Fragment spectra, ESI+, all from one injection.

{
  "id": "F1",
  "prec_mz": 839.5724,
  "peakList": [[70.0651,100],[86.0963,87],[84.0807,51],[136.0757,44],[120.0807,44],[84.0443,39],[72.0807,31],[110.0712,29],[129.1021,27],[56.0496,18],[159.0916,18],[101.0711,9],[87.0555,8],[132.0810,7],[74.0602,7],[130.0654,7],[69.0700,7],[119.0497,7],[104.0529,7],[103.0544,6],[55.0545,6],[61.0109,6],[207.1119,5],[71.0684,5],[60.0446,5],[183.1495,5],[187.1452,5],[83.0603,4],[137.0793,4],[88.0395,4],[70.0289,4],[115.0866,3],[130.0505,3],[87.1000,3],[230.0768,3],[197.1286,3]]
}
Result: By mass alone: 136.0757 C8H10NO+, 86.0963 C5H12N+, 84.0807 C5H10N+, 84.0443 C4H6NO+, 70.0651 C4H8N+. RT 362 s.

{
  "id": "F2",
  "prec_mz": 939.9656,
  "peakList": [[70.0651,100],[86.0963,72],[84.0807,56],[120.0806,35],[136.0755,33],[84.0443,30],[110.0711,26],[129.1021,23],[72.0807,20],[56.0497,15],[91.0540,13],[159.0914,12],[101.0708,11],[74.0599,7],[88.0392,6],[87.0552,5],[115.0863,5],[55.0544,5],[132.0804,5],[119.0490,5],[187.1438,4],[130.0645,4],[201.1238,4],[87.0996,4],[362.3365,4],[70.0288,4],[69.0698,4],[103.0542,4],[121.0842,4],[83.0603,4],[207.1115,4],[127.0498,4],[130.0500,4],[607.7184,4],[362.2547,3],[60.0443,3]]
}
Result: By mass alone: 136.0755 C8H10NO+, 86.0963 C5H12N+, 84.0807 C5H10N+, 84.0443 C4H6NO+, 70.0651 C4H8N+. RT 363 s.

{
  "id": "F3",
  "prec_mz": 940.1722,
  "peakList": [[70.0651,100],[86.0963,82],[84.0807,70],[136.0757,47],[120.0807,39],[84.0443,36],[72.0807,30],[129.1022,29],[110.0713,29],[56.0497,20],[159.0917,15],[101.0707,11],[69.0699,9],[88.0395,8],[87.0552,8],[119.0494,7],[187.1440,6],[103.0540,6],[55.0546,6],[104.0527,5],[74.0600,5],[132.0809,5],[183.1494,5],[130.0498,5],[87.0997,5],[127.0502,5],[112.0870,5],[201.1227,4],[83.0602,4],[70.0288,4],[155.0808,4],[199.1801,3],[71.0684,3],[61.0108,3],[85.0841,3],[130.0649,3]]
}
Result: By mass alone: 136.0757 C8H10NO+, 86.0963 C5H12N+, 84.0807 C5H10N+, 84.0443 C4H6NO+, 70.0651 C4H8N+. RT 368 s.

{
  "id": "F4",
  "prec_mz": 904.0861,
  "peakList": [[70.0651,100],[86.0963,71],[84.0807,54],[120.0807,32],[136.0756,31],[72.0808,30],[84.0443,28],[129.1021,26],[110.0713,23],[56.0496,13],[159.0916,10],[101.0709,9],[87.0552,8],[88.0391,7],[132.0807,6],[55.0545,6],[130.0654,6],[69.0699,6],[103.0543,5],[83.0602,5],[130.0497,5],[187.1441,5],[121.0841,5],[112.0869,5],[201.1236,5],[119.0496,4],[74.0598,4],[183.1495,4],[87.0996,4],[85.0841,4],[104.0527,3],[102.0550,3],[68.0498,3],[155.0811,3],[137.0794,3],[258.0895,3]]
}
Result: By mass alone: 136.0756 C8H10NO+, 86.0963 C5H12N+, 84.0807 C5H10N+, 72.0808 C4H10N+, 70.0651 C4H8N+. RT 369 s.

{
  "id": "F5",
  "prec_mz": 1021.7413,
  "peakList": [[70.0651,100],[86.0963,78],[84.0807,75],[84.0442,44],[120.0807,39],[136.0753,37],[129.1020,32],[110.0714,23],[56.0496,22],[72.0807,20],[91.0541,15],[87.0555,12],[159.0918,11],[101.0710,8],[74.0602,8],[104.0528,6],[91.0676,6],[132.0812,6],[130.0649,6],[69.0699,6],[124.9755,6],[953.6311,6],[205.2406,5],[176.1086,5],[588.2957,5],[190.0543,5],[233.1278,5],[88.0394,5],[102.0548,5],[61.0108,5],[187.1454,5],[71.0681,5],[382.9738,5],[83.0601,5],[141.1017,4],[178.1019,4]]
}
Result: By mass alone: 136.0753 C8H10NO+, 86.0963 C5H12N+, 84.0807 C5H10N+, 84.0442 C4H6NO+, 70.0651 C4H8N+. RT 376 s.

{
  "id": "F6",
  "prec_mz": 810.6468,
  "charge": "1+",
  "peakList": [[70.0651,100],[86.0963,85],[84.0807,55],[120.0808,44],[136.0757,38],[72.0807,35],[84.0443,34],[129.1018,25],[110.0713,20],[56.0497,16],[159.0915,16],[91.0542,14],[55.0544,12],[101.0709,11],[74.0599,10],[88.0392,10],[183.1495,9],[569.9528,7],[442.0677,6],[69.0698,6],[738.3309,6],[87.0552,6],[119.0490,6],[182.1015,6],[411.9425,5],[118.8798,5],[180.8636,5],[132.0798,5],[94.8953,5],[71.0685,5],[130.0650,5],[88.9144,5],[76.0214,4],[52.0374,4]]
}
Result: By mass alone: 136.0757 C8H10NO+, 86.0963 C5H12N+, 84.0807 C5H10N+, 72.0807 C4H10N+, 70.0651 C4H8N+. RT 383 s.

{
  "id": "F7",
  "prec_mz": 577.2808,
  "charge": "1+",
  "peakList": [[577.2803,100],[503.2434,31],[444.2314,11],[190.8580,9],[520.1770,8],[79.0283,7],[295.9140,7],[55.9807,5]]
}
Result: Peaks explained: 503.2434 C32H31N4O2+, 444.2314 C32H30NO+, 79.0283 C4H3N2+. Ion formula probably C35H37N4O4+. Estimated probability 0.50. RT 388 s.
Chance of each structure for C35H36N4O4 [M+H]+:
  C=CC1=C(C)c2cc3[nH]c(cc4nc(cc5[nH]c(cc1[n+]2[CH2-])c(C)c5C=C)C(C)=C4CCC(=O)O)c(CCC(=O)O)c3C (16%)
  C=Cc1c(C)c2cc3c(C=C)c(C)c(cc4nc(cc5nc(cc1[nH]2)C(C)=C5CCC(=O)O)C(CCC(=O)O)=C4C)n3C (6%)
  C=CC1=C(C)c2cc3[nH]c(cc4nc(cc5c(C=C)c(C)c(cc1n2)n5C)C(C)=C4CCC(=O)O)c(CCC(=O)O)c3C (3%)
  none of these (75%)

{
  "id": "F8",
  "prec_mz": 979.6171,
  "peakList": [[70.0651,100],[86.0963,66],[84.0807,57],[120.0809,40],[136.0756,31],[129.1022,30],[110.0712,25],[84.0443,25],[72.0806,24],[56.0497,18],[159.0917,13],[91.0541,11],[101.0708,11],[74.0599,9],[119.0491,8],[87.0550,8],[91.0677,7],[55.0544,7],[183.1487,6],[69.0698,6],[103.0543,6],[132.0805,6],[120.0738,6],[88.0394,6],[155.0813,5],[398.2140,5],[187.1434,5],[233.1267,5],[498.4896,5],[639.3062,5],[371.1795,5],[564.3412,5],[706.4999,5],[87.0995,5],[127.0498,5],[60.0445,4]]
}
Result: By mass alone: 136.0756 C8H10NO+, 110.0712 C5H8N3+, 86.0963 C5H12N+, 84.0807 C5H10N+, 70.0651 C4H8N+. RT 403 s.

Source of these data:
Source: Mus musculus
Mass spectrometer: Q Exactive
Preparation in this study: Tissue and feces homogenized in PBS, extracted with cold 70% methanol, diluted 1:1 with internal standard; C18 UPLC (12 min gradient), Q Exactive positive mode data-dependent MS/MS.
Run details: genotype: wild type; material: liver; extract: 70% methanol
Data set: BAAT knockout mouse metabolome
Keywords: Mouse, bile acid, BAAT
